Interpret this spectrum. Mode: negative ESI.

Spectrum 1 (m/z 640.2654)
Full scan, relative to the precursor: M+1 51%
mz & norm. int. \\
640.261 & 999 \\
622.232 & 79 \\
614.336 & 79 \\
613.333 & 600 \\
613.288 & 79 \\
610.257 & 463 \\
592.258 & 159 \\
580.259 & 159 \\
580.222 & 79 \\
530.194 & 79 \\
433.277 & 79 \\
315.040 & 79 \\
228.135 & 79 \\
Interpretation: Mass differences fit CH2O to 610.257, CH4S to 592.258. No formula scored well. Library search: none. Observed at 4.0 min.

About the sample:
Source: Homo sapiens
Mass spectrometer: ABI Sciex 6600 TripleTOF
Run details: genotype: wild type; strain: PLC/PRF/5 (PLC) hepatocellular carcinoma cell line; material: Cultured cells; chromatography: HILIC; ACQUITY UPLC BEH Amide (100 x 2.1mm,1.7um)
Dataset: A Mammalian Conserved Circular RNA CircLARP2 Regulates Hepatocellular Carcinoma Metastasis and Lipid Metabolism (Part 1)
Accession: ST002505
